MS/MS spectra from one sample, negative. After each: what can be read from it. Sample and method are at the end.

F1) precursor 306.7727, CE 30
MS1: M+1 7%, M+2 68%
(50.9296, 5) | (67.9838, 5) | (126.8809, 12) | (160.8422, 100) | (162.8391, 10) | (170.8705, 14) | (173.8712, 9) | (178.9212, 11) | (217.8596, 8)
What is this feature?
Reads as inorganic or metal-containing ion. Confidence 0.80. Observed at 10 s.

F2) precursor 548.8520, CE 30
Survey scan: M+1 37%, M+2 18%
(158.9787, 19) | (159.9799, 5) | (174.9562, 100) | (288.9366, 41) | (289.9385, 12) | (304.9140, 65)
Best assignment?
Reads as inorganic or metal-containing ion. Confidence 0.80. Observed at 31 s.

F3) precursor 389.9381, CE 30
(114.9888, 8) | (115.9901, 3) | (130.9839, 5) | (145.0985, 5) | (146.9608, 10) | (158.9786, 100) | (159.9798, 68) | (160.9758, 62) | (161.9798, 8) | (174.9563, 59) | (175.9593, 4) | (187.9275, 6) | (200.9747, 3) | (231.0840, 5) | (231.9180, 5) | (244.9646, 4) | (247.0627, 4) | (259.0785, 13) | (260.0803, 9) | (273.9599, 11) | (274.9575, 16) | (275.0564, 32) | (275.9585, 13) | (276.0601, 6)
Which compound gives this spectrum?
Reads as inorganic or metal-containing ion. Confidence 0.80. Observed at 32 s.

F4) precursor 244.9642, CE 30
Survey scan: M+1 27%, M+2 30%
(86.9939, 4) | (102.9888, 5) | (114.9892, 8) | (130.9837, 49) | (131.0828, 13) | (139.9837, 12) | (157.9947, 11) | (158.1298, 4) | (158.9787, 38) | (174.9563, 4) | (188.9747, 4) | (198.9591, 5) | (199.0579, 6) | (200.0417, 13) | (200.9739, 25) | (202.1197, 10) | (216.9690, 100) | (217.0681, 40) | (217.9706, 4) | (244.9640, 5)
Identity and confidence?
Reads as inorganic or metal-containing ion. Confidence 0.80. Observed at 32 s.

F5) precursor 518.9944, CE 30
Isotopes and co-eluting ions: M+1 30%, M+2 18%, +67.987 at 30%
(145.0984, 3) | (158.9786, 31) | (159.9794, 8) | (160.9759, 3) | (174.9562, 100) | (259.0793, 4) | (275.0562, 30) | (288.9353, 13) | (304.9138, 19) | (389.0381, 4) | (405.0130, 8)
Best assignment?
Reads as inorganic or metal-containing ion. Confidence 0.80. Observed at 32 s.

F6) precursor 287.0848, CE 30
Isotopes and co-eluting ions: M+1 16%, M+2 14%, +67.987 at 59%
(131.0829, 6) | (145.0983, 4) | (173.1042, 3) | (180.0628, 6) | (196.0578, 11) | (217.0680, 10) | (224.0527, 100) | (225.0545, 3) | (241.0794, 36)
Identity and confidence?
Neutral losses: CH2O2 to 241.0794. By mass alone: 131.0829 C5H11N2O2-. Observed at 33 s.

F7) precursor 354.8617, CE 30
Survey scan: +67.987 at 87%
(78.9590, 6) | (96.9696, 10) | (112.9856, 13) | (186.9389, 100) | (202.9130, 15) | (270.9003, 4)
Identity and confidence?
Reads as inorganic or metal-containing ion. Confidence 0.80. Observed at 36 s.

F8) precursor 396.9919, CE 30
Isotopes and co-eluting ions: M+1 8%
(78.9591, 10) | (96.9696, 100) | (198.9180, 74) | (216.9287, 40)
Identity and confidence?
Reads as inorganic or metal-containing ion. Confidence 0.65. Observed at 37 s.

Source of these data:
Source: Lacticaseibacillus casei
Instrument: Thermo Orbitrap Exploris 120
Preparation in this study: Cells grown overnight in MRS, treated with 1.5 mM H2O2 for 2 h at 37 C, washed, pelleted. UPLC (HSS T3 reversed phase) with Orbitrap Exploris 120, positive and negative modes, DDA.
This injection: material: bacterial cells; method: negative ion mode, reversed phase; dose: 1.5 mM; medium: MRS; genotype: evolved strain; time: 2 hours; treatment: hydrogen peroxide oxidative stress
Project: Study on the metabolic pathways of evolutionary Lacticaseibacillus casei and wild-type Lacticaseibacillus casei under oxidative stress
